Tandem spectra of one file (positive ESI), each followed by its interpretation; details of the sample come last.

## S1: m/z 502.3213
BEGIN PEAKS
70.064(105) C4H8N+,
72.080(64) C4H10N+,
89.059(93) C4H9O2+,
114.090(330) C6H12NO+,
132.101(1411) C6H14NO2+,
133.085(51),
176.127(109) C8H18NO3+,
220.153(971) C10H22NO4+,
264.179(1047) C12H26NO5+,
308.205(817) C14H30NO6+ loss of C8H18O5,
352.231(634) C16H34NO7+ loss of C6H14O4,
440.283(354) C20H42NO9+ loss of C2H6O2,
466.154(60),
470.150(51),
484.167(122),
502.319(10000) precursor
END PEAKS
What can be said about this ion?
Likely formula C22H47NO11 ([M+H]+, ion C22H48NO11+). This scan alone may not settle the call. Estimated probability 0.82. RT = 3.0 min.
Structure candidates for C22H47NO11 [M+H]+, most likely first: 0.13 OCCOCCOCCOCCN(CCOCCOCCO)CCOCCOCCOCCO (in silico) | 0.04 OCCOCCOCCOCCOCCNCCOCCOCCOCCOCCOCCO | 0.83 something else

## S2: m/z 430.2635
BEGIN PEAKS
87.043(1926) C4H7O2+,
89.059(5781) C4H9O2+,
103.038(10000) C4H7O3+,
104.042(575),
107.070(416) C4H11O3+,
131.070(2162) C6H11O3+,
133.085(8042) C6H13O3+,
134.089(603),
147.064(1986) C6H11O4+,
163.096(911) C7H15O4+,
175.096(1257) C8H15O4+,
177.111(2458) C8H17O4+,
191.090(648) C8H15O5+,
207.122(703) C9H19O5+,
219.122(412) C10H19O5+,
235.117(626) C10H19O6+ loss of C8H21NO4,
339.199(383),
385.206(964)
END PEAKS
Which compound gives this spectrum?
Tentatively CCOC(=O)COCCOCCOCCOCCOCCOCCOCCO (C18H36O10, [M+NH4]+). Class: Carboxylic acids and derivatives. Estimated probability 0.68. RT = 3.3 min.
Structure candidates for C18H36O10 [M+NH4]+, most likely first: 0.68 CCOC(=O)COCCOCCOCCOCCOCCOCCOCCO | 0.05 COC(=O)CCOCCOCCOCCOCCOCCOCCOCCO | 0.27 something else

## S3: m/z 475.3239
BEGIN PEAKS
249.156(10000) C12H22N2NaO2+,
444.196(468)
END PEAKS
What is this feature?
Tentative composition C24H44N4NaO4+. This ion alone may not settle the call. Estimated probability 0.90. RT = 2.3 min

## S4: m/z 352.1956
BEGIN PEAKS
74.059(2222) C3H8NO+,
88.075(1959) C4H10NO+,
98.059(1949) C5H8NO+,
116.070(684) C5H10NO2+,
118.086(10000) C5H12NO2+,
130.085(749) C6H12NO2+,
132.101(2506) C6H14NO2+,
142.086(2381) C7H12NO2+,
144.101(789) C7H14NO2+,
160.096(7546) C7H14NO3+ loss of C8H16O5,
174.112(4925) C8H16NO3+ loss of C7H14O5,
197.093(807),
306.095(1226),
307.126(970),
320.169(6100) C14H26NO7+ loss of CH4O,
334.095(1934),
334.133(2751),
335.124(1278)
END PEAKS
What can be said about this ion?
Likely formula C15H29NO8 ([M+H]+, ion C15H30NO8+). Estimated probability 0.76. RT = 1.9 min

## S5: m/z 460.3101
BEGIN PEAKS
87.043(454) C4H7O2+,
89.059(7808) C4H9O2+,
90.062(560),
107.069(350),
131.070(316),
133.085(10000) C6H13O3+,
134.088(1162),
177.111(2708) C8H17O4+,
178.114(458),
221.137(377),
415.251(620) C18H39O10+ loss of C2H7N,
416.254(300)
END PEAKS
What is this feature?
Tentatively PEG-10EO, CCOCCOCCOCCOCCOCCOCCOCCOCCOCCO (C20H42O10, [M+NH4]+). Class: Organooxygen compounds. Estimated probability 0.55. RT = 3.4 min.
Structure candidates for C20H42O10 [M+NH4]+, most likely first: 0.55 PEG-10EO, CCOCCOCCOCCOCCOCCOCCOCCOCCOCCO | 0.45 something else

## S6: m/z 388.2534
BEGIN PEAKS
87.043(428) C4H7O2+,
89.059(8262) C4H9O2+,
107.070(428) C4H11O3+,
133.085(10000) C6H13O3+,
177.111(2559) C8H17O4+,
283.173(307),
327.197(392),
371.225(1176) C16H35O9+ loss of NH3
END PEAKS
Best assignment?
[M+NH4]+ of C16H34O9, probably Octaethylene glycol, OCCOCCOCCOCCOCCOCCOCCOCCO. Class: Organooxygen compounds. Estimated probability 0.89. RT = 3.2 min.
Structure candidates for C16H34O9 [M+NH4]+, most likely first: 0.89 Octaethylene glycol, OCCOCCOCCOCCOCCOCCOCCOCCO | 0.11 something else

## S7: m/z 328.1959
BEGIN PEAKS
89.059(1936) C4H9O2+,
117.054(10000) C5H9O3+,
133.085(2106) C6H13O3+ loss of C7H17NO5,
161.080(1006) C7H13O4+ loss of C6H17NO4,
177.111(731) C8H17O4+ loss of C5H13NO4,
311.168(717) C13H27O8+ loss of NH3
END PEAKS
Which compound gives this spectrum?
[M+NH4]+ of C13H26O8, probably COC(=O)COCCOCCOCCOCCOCCO. Estimated probability 0.73. RT = 3.4 min.
Structure candidates for C13H26O8 [M+NH4]+, most likely first: 0.73 COC(=O)COCCOCCOCCOCCOCCO | 0.27 something else

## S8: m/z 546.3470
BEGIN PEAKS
89.059(135) C4H9O2+,
114.091(536) C6H12NO+,
132.101(414) C6H14NO2+,
133.085(95) C6H13O3+,
176.127(228) C8H18NO3+,
220.153(2019) C10H22NO4+,
221.157(173),
264.179(1390) C12H26NO5+,
265.182(177),
308.205(1484) C14H30NO6+,
309.208(188),
352.231(972) C16H34NO7+ loss of C8H18O5,
353.235(154),
396.257(923) C18H38NO8+ loss of C6H14O4,
397.260(144),
440.282(72),
484.306(112),
546.345(10000) precursor
END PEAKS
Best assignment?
Likely formula C24H51NO12 ([M+H]+, ion C24H52NO12+). Estimated probability 0.73. RT = 3.1 min.
Structure candidates for C24H51NO12 [M+H]+, most likely first: 0.10 OCCOCCOCCOCCOCCOCCNCCOCCOCCOCCOCCOCCO | 0.08 OCCOCCOCCOCCNCCOCCOCCOCCOCCOCCOCCOCCO | 0.05 OCCOCCOCCOCCOCCNCCOCCOCCOCCOCCOCCOCCO | 0.77 something else

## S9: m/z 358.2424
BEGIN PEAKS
89.059(6310) C4H9O2+,
101.059(10000) C5H9O2+,
133.085(8183) C6H13O3+,
145.085(4881) C7H13O3+,
151.096(4058) C6H15O4+,
163.095(3086) C7H15O4+ loss of C8H21NO4,
195.122(2025) C8H19O5+ loss of C7H17NO3,
207.122(2101),
227.173(1852),
228.177(918),
244.200(3485),
245.204(2589),
285.144(1244),
313.184(8532) C13H29O8+ loss of C2H7N,
340.130(2801),
340.168(875),
340.253(1731),
341.261(2814)
END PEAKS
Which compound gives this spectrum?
Likely formula C15H32O8 ([M+NH4]+, ion C15H36NO8+). Estimated probability 0.82. RT = 2.3 min

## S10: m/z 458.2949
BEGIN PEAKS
70.065(58),
89.059(70) C4H9O2+,
114.091(369) C6H12NO+,
132.101(276) C6H14NO2+,
176.127(853) C8H18NO3+,
177.131(58),
220.153(1490) C10H22NO4+,
221.157(147),
264.179(1667) C12H26NO5+ loss of C8H18O5,
265.182(212),
308.205(932) C14H30NO6+ loss of C6H14O4,
309.208(144),
352.231(323) C16H34NO7+ loss of C4H10O3,
353.236(52),
396.257(61),
458.293(10000) precursor
END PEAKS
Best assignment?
Likely formula C20H43NO10 ([M+H]+, ion C20H44NO10+). Estimated probability 0.80. RT = 2.7 min.
Structure candidates for C20H43NO10 [M+H]+, most likely first: 0.26 OCCOCCOCCOCCNCCOCCOCCOCCOCCOCCO | 0.03 OCCOCCOCCOCCN(CCOCCOCCO)CCOCCOCCO (in silico) | 0.03 OCCOCCOCCOCCN(CCOCCO)CCOCCOCCOCCO (in silico) | 0.68 something else

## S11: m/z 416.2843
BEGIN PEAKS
89.059(7573) C4H9O2+,
90.062(343),
107.069(321),
133.085(10000) C6H13O3+,
134.088(703),
177.111(2910) C8H17O4+,
221.137(396),
283.174(438) C12H27O7+ loss of C6H15NO2,
327.200(430) C14H31O8+ loss of C4H11NO,
371.226(1660) C16H35O9+ loss of C2H7N,
372.229(406)
END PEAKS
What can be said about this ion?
Likely formula C18H38O9 ([M+NH4]+, ion C18H42NO9+). Class: Organooxygen compounds. Estimated probability 0.84. RT = 3.2 min.
Structure candidates for C18H38O9 [M+NH4]+, most likely first: 0.41 3,6,9,12,15,18,21,24-octaoxahexacosan-1-ol, CCOCCOCCOCCOCCOCCOCCOCCOCCO | 0.59 something else

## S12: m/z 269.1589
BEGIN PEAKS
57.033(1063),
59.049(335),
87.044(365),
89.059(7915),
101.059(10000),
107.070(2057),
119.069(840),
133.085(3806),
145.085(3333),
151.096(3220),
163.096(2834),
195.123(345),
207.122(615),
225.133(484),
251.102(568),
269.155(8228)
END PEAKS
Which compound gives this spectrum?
Tentative formulas, best first: C11H25O7+ 0.72. Top candidate: [M+H]+ of C11H24O7. Assuming C11H25O7+: assigned ions: 207.122 C9H19O5+, 163.096 C7H15O4+, 151.096 C6H15O4+, 145.085 C7H13O3+, 133.085 C6H13O3+, 119.069 C5H11O3+, 107.070 C4H11O3+, 101.059 C5H9O2+, 89.059 C4H9O2+, 57.033 C3H5O+. RT = 1.8 min

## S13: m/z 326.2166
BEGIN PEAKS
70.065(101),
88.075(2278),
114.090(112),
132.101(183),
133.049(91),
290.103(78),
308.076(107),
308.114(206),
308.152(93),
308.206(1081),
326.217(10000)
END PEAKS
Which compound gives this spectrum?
Tentative formulas, best first: C14H32NO7+ 0.93. Top candidate: [M+H]+ of C14H31NO7. Assuming C14H32NO7+: fragments: 308.206 C14H30NO6+, 133.049 C5H9O4+, 132.101 C6H14NO2+, 114.090 C6H12NO+, 88.075 C4H10NO+, 70.065 C4H8N+. Precursor loses H2O to 308.206. RT = 1.8 min

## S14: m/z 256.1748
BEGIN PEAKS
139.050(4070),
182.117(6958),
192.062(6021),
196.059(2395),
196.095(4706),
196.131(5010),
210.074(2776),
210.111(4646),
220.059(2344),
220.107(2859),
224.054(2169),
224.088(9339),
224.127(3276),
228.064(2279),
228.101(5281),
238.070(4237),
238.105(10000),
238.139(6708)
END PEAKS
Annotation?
Tentative composition C10H26NO6+. This ion alone may not settle the call. RT = 2.2 min

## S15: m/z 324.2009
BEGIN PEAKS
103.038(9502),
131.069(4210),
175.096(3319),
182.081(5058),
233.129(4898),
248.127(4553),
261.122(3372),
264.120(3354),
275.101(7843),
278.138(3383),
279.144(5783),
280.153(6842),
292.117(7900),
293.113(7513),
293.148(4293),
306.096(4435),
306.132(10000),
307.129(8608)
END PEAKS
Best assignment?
Small ions: 131.069 C6H11O3+, 103.038 C4H7O3+. RT = 3.3 min

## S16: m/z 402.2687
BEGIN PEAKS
76.981(1373),
89.059(7709) C4H9O2+,
101.059(5258) C5H9O2+,
133.085(10000) C6H13O3+,
145.086(6260) C7H13O3+,
151.096(2761) C6H15O4+,
168.138(1304),
207.122(1391) C9H19O5+ loss of C8H21NO4,
238.303(1313),
239.147(2579) C10H23O6+ loss of C7H17NO3,
303.240(1274),
311.699(1335),
317.969(1485),
357.210(3633) C15H33O9+ loss of C2H7N,
370.147(2670),
379.178(2346),
384.116(3021),
384.155(5372)
END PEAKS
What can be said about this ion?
Tentative composition C17H40NO9+. Estimated probability 0.73. RT = 2.7 min

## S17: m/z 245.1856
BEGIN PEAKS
114.091(1619) C6H12NO+ loss of C6H13NO2,
132.101(1353) C6H14NO2+ loss of C6H11NO,
227.174(1018) C12H23N2O2+ loss of H2O,
228.158(6621) C12H22NO3+ loss of NH3,
245.185(10000) precursor
END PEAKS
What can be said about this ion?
[M+H]+ of C12H24N2O3, probably N-(6-aminohexanoyl)-6-aminohexanoic acid, NCCCCCC(=O)NCCCCCC(=O)O. Estimated probability 0.74. RT = 1.9 min.
Structure candidates for C12H24N2O3 [M+H]+, most likely first: 0.74 N-(6-aminohexanoyl)-6-aminohexanoic acid, NCCCCCC(=O)NCCCCCC(=O)O | 0.26 something else

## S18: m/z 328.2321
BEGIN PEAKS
89.059(7090) C4H9O2+,
107.070(333),
133.085(10000) C6H13O3+ loss of C8H21NO4,
134.089(501),
151.096(332),
177.111(3149) C8H17O4+ loss of C6H17NO3,
195.122(854) C8H19O5+ loss of C6H15NO2,
239.148(955) C10H23O6+ loss of C4H11NO,
283.174(8267) C12H27O7+ loss of C2H7N,
284.177(842)
END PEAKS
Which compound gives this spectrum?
Tentatively CCOCCOCCOCCOCCOCCOCCO (C14H30O7, [M+NH4]+). Class: Organooxygen compounds. Estimated probability 0.63. RT = 2.6 min.
Structure candidates for C14H30O7 [M+NH4]+, most likely first: 0.63 CCOCCOCCOCCOCCOCCOCCO | 0.37 something else

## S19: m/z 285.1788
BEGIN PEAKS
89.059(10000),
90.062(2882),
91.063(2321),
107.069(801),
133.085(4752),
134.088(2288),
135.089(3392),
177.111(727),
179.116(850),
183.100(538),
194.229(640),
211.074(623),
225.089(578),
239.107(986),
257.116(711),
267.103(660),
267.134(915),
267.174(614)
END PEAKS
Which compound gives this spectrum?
Small ions: 133.085 C6H13O3+, 107.069 C4H11O3+, 89.059 C4H9O2+. RT = 2.6 min

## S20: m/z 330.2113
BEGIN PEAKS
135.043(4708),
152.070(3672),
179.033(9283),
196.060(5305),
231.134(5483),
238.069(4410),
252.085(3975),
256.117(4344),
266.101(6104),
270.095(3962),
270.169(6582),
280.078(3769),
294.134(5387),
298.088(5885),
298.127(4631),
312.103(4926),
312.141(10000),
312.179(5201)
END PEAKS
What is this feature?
Tentative composition C13H32NO8+. This ion alone may not settle the call. RT = 2.4 min

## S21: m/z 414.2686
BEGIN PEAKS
89.059(117) C4H9O2+,
114.091(342) C6H12NO+,
132.101(358) C6H14NO2+,
176.127(2405) C8H18NO3+,
177.131(170),
220.153(928) C10H22NO4+ loss of C8H18O5,
221.156(88),
264.179(719) C12H26NO5+ loss of C6H14O4,
265.183(87),
308.205(1148) C14H30NO6+ loss of C4H10O3,
309.208(170),
352.231(113) C16H34NO7+ loss of C2H6O2,
414.267(10000) precursor
END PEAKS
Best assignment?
Likely formula C18H39NO9 ([M+H]+, ion C18H40NO9+). Estimated probability 0.82. RT = 2.4 min.
Structure candidates for C18H39NO9 [M+H]+, most likely first: 0.19 OCCOCCOCCNCCOCCOCCOCCOCCOCCO | 0.11 OCCOCCOCCN(CCOCCOCCO)CCOCCOCCO | 0.03 OCCOCCOCCOCCOCCN(CCOCCO)CCOCCO (in silico) | 0.67 something else

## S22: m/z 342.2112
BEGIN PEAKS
87.043(1602) C4H7O2+,
89.059(5464) C4H9O2+,
103.038(10000) C4H7O3+,
131.070(4150) C6H11O3+,
133.085(6475) C6H13O3+,
147.064(2042) C6H11O4+ loss of C8H21NO4,
163.096(1824) C7H15O4+ loss of C7H17NO4,
165.111(1081) C7H17O4+ loss of C7H15NO4,
175.096(2908) C8H15O4+ loss of C6H17NO4,
177.111(3525) C8H17O4+ loss of C6H15NO4,
191.091(1116),
235.116(649),
251.148(2477) C11H23O6+ loss of C3H9NO2,
269.158(2002) C11H25O7+ loss of C3H7NO,
279.142(1037) C12H23O7+ loss of C2H9NO,
297.153(5142) C12H25O8+ loss of C2H7N,
324.105(856),
324.143(640)
END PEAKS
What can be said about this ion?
[M+NH4]+ of C14H28O8; a weak lead is CCOC(=O)COCCOCCOCCOCCOCCO or something close to it. Estimated probability 0.51. RT = 2.6 min.
Structure candidates for C14H28O8 [M+NH4]+, most likely first: 0.42 CCOC(=O)COCCOCCOCCOCCOCCO | 0.58 something else

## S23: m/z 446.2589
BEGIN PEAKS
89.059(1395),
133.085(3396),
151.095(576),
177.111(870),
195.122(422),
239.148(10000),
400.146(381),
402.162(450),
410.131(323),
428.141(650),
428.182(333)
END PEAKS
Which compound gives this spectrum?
Tentative formulas, best first: C18H40NO11+ 0.36. Small ions: 151.095 C6H15O4+, 133.085 C6H13O3+, 89.059 C4H9O2+. RT = 2.1 min

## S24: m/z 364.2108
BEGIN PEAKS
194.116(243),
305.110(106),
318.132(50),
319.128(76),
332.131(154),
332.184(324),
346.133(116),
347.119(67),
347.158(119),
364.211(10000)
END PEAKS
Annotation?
Tentative composition C20H30NO5+. RT = 2.8 min

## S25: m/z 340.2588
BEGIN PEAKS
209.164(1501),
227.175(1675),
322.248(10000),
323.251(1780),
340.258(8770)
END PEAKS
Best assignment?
Ion formula C18H34N3O3+; adduct and structure open. RT = 3.3 min

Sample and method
Source given for the study: environmental samples
Instrument: LTQ Orbitrap Elite
This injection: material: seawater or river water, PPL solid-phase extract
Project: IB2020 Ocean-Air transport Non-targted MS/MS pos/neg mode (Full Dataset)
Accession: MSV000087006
